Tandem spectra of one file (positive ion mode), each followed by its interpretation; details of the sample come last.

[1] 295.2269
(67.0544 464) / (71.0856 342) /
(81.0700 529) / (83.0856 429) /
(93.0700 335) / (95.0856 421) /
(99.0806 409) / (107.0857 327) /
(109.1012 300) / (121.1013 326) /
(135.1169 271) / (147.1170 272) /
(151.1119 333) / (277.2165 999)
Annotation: A weak lead: FA 18:3;O, C18H30O3, [M+H]+. Confidence 0.54. RT = 5.7 min.
Peak assignments: 67.0544: C5H7+; 71.0856: C5H11+; 81.0700: C6H9+; 83.0856: C6H11+; 93.0700: C7H9+; 95.0856: C7H11+; 99.0806: C6H11O+; 107.0857: C8H11+; 109.1012: C8H13+; 135.1169: C10H15+; 147.1170: C11H15+; 151.1119: C10H15O+; 277.2165: C18H29O2+

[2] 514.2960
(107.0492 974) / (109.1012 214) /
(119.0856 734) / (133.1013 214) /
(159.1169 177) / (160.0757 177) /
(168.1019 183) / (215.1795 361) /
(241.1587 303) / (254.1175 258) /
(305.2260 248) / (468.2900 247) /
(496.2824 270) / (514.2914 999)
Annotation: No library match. Tentative formulas, best first: C33H40NO4+ (87% of fragment height). Assuming C33H40NO4+: peaks explained: 468.2900 C32H38NO2+, 305.2260 C23H29+, 254.1175 C16H16NO2+, 241.1587 C17H21O+, 215.1795 C16H23+, 168.1019 C9H14NO2+, 160.0757 C10H10NO+, 159.1169 C12H15+, 133.1013 C10H13+, 119.0856 C9H11+, 109.1012 C8H13+, 107.0492 C7H7O+. Losses from the precursor: CH2O2 to 468.2900. RT = 6.5 min

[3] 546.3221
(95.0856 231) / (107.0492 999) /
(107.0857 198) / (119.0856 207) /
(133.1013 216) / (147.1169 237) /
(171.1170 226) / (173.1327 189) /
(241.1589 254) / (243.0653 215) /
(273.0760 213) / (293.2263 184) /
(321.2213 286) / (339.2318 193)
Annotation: Ion C34H44NO5+, likely [M+H]+ of C34H43NO5; structure open. Confidence 0.80. RT = 5.7 min.
Peak assignments: 95.0856: C7H11+; 107.0492: C7H7O+; 107.0857: C8H11+; 119.0856: C9H11+; 133.1013: C10H13+; 147.1169: C11H15+; 171.1170: C13H15+; 173.1327: C13H17+; 241.1589: C17H21O+; 243.0653: C14H11O4+; 273.0760: C15H13O5+; 293.2263: C22H29+; 321.2213: C23H29O+; 339.2318: C23H31O2+

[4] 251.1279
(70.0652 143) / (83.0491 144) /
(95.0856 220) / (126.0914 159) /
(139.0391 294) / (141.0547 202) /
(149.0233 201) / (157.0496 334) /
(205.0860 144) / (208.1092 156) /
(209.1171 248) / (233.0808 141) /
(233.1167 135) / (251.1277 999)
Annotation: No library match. No formula scored well. Losses from the precursor: H2O to 233.1167, C2H2O to 209.1171, C2H6O to 205.0860. By mass alone: 157.0496 C7H9O4+, 141.0547 C7H9O3+, 139.0391 C7H7O3+, 126.0914 C7H12NO+, 95.0856 C7H11+, 83.0491 C5H7O+, 70.0652 C4H8N+. RT = 6.2 min

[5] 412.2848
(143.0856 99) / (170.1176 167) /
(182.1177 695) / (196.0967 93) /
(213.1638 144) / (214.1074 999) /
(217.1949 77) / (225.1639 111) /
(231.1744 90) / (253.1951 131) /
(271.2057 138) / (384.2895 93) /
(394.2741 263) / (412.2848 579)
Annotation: The ion is C26H38NO3+. Class: Prenol lipids. Confidence 0.99. RT = 6.3 min.
Peak assignments: 143.0856: C11H11+; 170.1176: C9H16NO2+; 182.1177: C10H16NO2+; 196.0967: C10H14NO3+; 213.1638: C16H21+; 217.1949: C16H25+; 225.1639: C17H21+; 231.1744: C16H23O+; 253.1951: C19H25+; 271.2057: C19H27O+; 384.2895: C25H38NO2+; 394.2741: C26H36NO2+; 412.2848: C26H38NO3+ precursor

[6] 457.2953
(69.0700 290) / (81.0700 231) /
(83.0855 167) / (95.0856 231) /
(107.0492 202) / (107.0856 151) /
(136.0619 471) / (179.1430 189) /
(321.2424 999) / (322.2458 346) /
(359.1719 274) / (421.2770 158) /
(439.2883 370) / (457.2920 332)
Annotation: The ion is C28H41O5+. This scan alone may not settle the call. Confidence 0.98. RT = 6.0 min.
Peak assignments: 69.0700: C5H9+; 81.0700: C6H9+; 83.0855: C6H11+; 95.0856: C7H11+; 107.0492: C7H7O+; 107.0856: C8H11+; 179.1430: C12H19O+; 321.2424: C20H33O3+; 457.2920: C28H41O5+ precursor

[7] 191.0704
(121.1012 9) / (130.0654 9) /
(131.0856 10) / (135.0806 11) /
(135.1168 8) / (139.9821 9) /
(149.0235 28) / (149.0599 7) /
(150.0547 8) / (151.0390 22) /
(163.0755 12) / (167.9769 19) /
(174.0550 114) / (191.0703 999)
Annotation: Probably not a sample metabolite as such: calcium adduct ion, CaC5H15N2O3+. Confidence 0.74. RT = 6.1 min

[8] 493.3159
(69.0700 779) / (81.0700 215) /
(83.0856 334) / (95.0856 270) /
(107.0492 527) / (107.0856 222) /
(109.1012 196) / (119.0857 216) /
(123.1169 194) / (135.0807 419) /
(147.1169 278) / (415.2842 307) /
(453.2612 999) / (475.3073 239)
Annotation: Ion formula probably C28H45O7+. Confidence 0.78. RT = 6.5 min.
Peak assignments: 69.0700: C5H9+; 81.0700: C6H9+; 83.0856: C6H11+; 95.0856: C7H11+; 107.0492: C7H7O+; 107.0856: C8H11+; 109.1012: C8H13+; 119.0857: C9H11+; 123.1169: C9H15+; 135.0807: C9H11O+; 147.1169: C11H15+; 415.2842: C26H39O4+; 475.3073: C28H43O6+

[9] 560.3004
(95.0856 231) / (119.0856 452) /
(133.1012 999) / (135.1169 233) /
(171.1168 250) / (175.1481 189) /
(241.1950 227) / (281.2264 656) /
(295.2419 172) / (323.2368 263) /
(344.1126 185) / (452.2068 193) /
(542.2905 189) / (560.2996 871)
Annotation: Ion formula probably C34H42NO6+. Confidence 0.51. RT = 6.6 min.
Peak assignments: 95.0856: C7H11+; 119.0856: C9H11+; 133.1012: C10H13+; 135.1169: C10H15+; 171.1168: C13H15+; 175.1481: C13H19+; 241.1950: C18H25+; 281.2264: C21H29+; 295.2419: C22H31+; 323.2368: C23H31O+; 344.1126: C18H18NO6+; 452.2068: C26H30NO6+; 542.2905: C34H40NO5+; 560.2996: C34H42NO6+ precursor

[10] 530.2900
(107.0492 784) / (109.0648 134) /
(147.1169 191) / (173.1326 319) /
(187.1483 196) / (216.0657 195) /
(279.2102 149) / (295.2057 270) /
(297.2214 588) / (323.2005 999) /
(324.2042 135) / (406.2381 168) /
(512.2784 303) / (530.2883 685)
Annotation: Ion C33H40NO5+, likely [M+H]+ of C33H39NO5; structure open. Confidence 0.85. RT = 6.1 min.
Peak assignments: 107.0492: C7H7O+; 109.0648: C7H9O+; 147.1169: C11H15+; 173.1326: C13H17+; 187.1483: C14H19+; 216.0657: C12H10NO3+; 279.2102: C21H27+; 295.2057: C21H27O+; 297.2214: C21H29O+; 323.2005: C22H27O2+; 406.2381: C26H32NO3+; 512.2784: C33H38NO4+; 530.2883: C33H40NO5+ precursor

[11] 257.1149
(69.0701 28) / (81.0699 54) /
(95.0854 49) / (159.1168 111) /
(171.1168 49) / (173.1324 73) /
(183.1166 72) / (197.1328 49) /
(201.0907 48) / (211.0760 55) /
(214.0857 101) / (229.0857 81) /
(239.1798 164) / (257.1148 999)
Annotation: Ion C14H18NaO3+, likely [M+Na]+ of C14H18O3; structure open. Confidence 0.78. RT = 5.8 min.
Peak assignments: 69.0701: C5H9+; 81.0699: C6H9+; 95.0854: C7H11+; 159.1168: C12H15+; 171.1168: C13H15+; 173.1324: C13H17+; 183.1166: C14H15+; 201.0907: C13H13O2+; 257.1148: C14H18NaO3+ precursor
Possible structures for C14H18O3 [M+Na]+ (probability): Stiripentol, CC(C)(C)C(O)C=Cc1ccc2c(c1)OCO2 (40%); something else (60%)

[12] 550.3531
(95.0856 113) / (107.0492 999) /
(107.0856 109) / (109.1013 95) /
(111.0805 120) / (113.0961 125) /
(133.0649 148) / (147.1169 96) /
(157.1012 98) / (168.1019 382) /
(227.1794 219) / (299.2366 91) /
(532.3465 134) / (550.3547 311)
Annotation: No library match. Tentative formulas, best first: C34H48NO5+ (95% of fragment height). Assuming C34H48NO5+: peaks explained: 299.2366 C21H31O+, 227.1794 C17H23+, 168.1019 C9H14NO2+, 157.1012 C12H13+, 147.1169 C11H15+, 133.0649 C9H9O+, 113.0961 C7H13O+, 111.0805 C7H11O+, 109.1013 C8H13+, 107.0856 C8H11+, 107.0492 C7H7O+, 95.0856 C7H11+. RT = 6.0 min

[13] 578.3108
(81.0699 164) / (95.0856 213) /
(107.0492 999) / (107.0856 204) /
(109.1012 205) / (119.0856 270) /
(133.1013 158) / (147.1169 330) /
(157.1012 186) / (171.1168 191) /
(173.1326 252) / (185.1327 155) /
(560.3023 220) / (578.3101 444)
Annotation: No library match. Tentative formulas, best first: C34H44NO7+ (100% of fragment height); C27H49NO10P+ (95% of fragment height). Assuming C34H44NO7+: fragment formulas: 560.3023 C34H42NO6+, 185.1327 C14H17+, 173.1326 C13H17+, 171.1168 C13H15+, 157.1012 C12H13+, 147.1169 C11H15+, 133.1013 C10H13+, 119.0856 C9H11+, 109.1012 C8H13+, 107.0856 C8H11+, 107.0492 C7H7O+, 95.0856 C7H11+, 81.0699 C6H9+. RT = 6.1 min

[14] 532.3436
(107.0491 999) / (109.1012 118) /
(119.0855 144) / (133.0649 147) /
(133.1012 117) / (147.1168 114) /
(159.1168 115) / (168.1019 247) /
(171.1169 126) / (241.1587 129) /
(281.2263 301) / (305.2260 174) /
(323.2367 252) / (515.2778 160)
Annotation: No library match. Tentative formulas, best first: C34H46NO4+ (91% of fragment height). By mass alone: 171.1169 C13H15+, 159.1168 C12H15+, 147.1168 C11H15+, 133.1012 C10H13+, 119.0855 C9H11+, 109.1012 C8H13+, 107.0491 C7H7O+. RT = 6.6 min

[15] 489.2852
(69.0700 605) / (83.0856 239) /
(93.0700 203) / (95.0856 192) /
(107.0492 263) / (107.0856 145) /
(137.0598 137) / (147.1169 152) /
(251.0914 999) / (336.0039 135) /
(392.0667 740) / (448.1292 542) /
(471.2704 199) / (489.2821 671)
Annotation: Ion formula probably C28H41O7+. Confidence 0.56. RT = 5.9 min.
Peak assignments: 69.0700: C5H9+; 83.0856: C6H11+; 93.0700: C7H9+; 95.0856: C7H11+; 107.0492: C7H7O+; 107.0856: C8H11+; 137.0598: C8H9O2+; 147.1169: C11H15+; 251.0914: C13H15O5+; 489.2821: C28H41O7+ precursor

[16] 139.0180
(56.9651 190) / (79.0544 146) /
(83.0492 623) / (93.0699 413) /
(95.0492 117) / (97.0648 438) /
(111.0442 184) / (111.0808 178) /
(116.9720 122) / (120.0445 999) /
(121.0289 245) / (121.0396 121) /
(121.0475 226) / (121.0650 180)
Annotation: Probably not a sample metabolite as such: calcium adduct ion, CaC4H7N2O+. This scan alone may not settle the call. Confidence 0.77. RT = 6.5 min

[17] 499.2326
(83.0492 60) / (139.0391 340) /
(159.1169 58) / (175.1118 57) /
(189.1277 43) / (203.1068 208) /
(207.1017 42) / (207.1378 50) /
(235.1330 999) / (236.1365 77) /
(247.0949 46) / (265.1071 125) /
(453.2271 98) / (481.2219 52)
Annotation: Ion C28H35O8+, likely [M+H]+ of C28H34O8; structure open. Confidence 0.75. RT = 5.7 min.
Peak assignments: 83.0492: C5H7O+; 139.0391: C7H7O3+; 159.1169: C12H15+; 175.1118: C12H15O+; 189.1277: C13H17O+; 203.1068: C13H15O2+; 207.1017: C12H15O3+; 207.1378: C13H19O2+; 235.1330: C14H19O3+; 265.1071: C14H17O5+; 453.2271: C27H33O6+; 481.2219: C28H33O7+

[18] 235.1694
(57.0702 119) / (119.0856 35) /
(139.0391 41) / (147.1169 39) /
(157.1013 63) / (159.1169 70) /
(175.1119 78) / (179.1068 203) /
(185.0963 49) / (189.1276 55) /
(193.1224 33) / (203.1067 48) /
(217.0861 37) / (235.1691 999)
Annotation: [M+H]+ of C15H22O2, probably 3,5-Ditert-butyl-4-hydroxybenzaldehyde, CC(C)(C)c1cc(C=O)cc(C(C)(C)C)c1O. Confidence 0.78. RT = 6.6 min.
Peak assignments: 57.0702: C4H9+; 119.0856: C9H11+; 147.1169: C11H15+; 157.1013: C12H13+; 159.1169: C12H15+; 175.1119: C12H15O+; 179.1068: C11H15O2+; 189.1276: C13H17O+; 193.1224: C12H17O2+; 235.1691: C15H23O2+ precursor
Possible structures for C15H22O2 [M+H]+ (probability): 3,5-Ditert-butyl-4-hydroxybenzaldehyde, CC(C)(C)c1cc(C=O)cc(C(C)(C)C)c1O (78%); 3,5-Di-tert-butylsalicylaldehyde, CC(C)(C)c1cc(C=O)c(O)c(C(C)(C)C)c1 (5%); something else (17%)

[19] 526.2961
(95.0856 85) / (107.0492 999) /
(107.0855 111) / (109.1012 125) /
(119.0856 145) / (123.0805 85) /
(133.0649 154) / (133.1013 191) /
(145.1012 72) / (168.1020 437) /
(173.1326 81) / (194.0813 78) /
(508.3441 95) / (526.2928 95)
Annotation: Ion formula probably C34H40NO4+. This ion alone may not settle the call. Confidence 0.87. RT = 6.3 min.
Peak assignments: 95.0856: C7H11+; 107.0492: C7H7O+; 107.0855: C8H11+; 109.1012: C8H13+; 119.0856: C9H11+; 123.0805: C8H11O+; 133.0649: C9H9O+; 133.1013: C10H13+; 145.1012: C11H13+; 168.1020: C9H14NO2+; 173.1326: C13H17+; 194.0813: C10H12NO3+; 526.2928: C34H40NO4+ precursor

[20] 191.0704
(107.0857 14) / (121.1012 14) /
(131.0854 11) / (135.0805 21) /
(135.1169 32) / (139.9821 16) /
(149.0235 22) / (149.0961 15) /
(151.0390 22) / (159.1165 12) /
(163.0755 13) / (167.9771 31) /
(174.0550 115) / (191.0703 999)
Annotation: The ion is C11H11O3+. May be an in-source fragment. RT = 5.7 min

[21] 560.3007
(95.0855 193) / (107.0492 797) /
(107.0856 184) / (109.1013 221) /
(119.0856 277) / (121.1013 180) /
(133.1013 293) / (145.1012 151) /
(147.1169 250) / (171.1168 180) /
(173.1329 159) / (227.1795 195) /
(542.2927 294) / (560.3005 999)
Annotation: Ion formula probably C34H42NO6+. Confidence 0.61. RT = 5.8 min.
Peak assignments: 95.0855: C7H11+; 107.0492: C7H7O+; 107.0856: C8H11+; 109.1013: C8H13+; 119.0856: C9H11+; 133.1013: C10H13+; 145.1012: C11H13+; 147.1169: C11H15+; 171.1168: C13H15+; 173.1329: C13H17+; 227.1795: C17H23+; 560.3005: C34H42NO6+ precursor

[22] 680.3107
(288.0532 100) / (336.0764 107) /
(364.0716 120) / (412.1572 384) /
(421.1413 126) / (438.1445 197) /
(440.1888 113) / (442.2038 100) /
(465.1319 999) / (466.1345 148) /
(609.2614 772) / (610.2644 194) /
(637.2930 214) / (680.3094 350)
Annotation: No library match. No formula scored well. RT = 6.2 min

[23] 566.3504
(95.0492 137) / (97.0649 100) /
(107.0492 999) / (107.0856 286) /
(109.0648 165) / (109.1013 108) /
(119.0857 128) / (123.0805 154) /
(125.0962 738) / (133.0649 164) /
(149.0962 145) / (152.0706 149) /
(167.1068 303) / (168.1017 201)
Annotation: Ion formula probably C34H48NO6+. Confidence 0.76. RT = 6.4 min.
Peak assignments: 95.0492: C6H7O+; 97.0649: C6H9O+; 107.0492: C7H7O+; 107.0856: C8H11+; 109.0648: C7H9O+; 109.1013: C8H13+; 119.0857: C9H11+; 123.0805: C8H11O+; 125.0962: C8H13O+; 133.0649: C9H9O+; 149.0962: C10H13O+; 152.0706: C8H10NO2+; 167.1068: C10H15O2+; 168.1017: C9H14NO2+

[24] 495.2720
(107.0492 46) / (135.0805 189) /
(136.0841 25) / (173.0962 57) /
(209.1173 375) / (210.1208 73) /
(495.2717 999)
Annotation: Ion C28H40NaO6+, likely [M+Na]+ of C28H40O6; structure open. This scan alone may not settle the call. Confidence 0.85. RT = 5.7 min.
Peak assignments: 107.0492: C7H7O+; 135.0805: C9H11O+; 173.0962: C12H13O+; 209.1173: C12H17O3+; 495.2717: C28H40NaO6+ precursor

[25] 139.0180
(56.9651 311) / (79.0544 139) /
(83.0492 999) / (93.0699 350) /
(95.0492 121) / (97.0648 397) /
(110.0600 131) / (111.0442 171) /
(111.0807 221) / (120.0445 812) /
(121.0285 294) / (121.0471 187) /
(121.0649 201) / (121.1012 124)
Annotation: Probably not a sample metabolite as such: calcium adduct ion, CaC4H7N2O+. This scan alone may not settle the call. Confidence 0.77. RT = 6.1 min

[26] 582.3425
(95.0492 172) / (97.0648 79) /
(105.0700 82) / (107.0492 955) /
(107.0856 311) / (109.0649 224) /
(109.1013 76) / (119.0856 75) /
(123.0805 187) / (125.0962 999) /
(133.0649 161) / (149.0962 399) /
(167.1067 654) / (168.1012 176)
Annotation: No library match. Tentative formulas, best first: C34H48NO7+ (95% of fragment height). Assuming C34H48NO7+: peaks explained: 168.1012 C9H14NO2+, 167.1067 C10H15O2+, 149.0962 C10H13O+, 133.0649 C9H9O+, 125.0962 C8H13O+, 123.0805 C8H11O+, 119.0856 C9H11+, 109.1013 C8H13+, 109.0649 C7H9O+, 107.0856 C8H11+, 107.0492 C7H7O+, 105.0700 C8H9+, 97.0648 C6H9O+, 95.0492 C6H7O+. RT = 6.5 min

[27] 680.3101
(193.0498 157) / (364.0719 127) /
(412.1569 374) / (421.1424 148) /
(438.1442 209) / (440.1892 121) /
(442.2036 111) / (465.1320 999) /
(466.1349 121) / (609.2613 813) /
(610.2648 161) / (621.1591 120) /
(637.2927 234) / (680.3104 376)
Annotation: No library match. No formula scored well. RT = 6.7 min

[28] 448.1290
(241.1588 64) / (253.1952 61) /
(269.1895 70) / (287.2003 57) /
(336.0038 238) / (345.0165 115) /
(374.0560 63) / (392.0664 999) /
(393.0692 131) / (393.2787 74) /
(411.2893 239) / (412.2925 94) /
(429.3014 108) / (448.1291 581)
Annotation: Likely metal adduct ion. Confidence 0.50. RT = 5.7 min

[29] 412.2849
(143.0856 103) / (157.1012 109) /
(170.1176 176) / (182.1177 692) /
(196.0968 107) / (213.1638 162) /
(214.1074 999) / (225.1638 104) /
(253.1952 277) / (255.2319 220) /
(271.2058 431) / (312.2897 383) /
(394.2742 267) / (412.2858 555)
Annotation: Ion C26H38NO3+, likely [M+H]+ of C26H37NO3; structure open. Class: Prenol lipids. Confidence 0.81. RT = 6.6 min.
Peak assignments: 143.0856: C11H11+; 157.1012: C12H13+; 170.1176: C9H16NO2+; 182.1177: C10H16NO2+; 196.0968: C10H14NO3+; 213.1638: C16H21+; 225.1638: C17H21+; 253.1952: C19H25+; 255.2319: C16H31O2+; 271.2058: C19H27O+; 394.2742: C26H36NO2+; 412.2858: C26H38NO3+ precursor

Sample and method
Organism or sample type: Alternaria
Mass spectrometer: Q Exactive
Time: 3 weeks
Material: fungal culture extract
Method: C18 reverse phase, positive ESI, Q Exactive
Extract: ethyl acetate
Data set: Chemical and Genetic Fungal Diversity
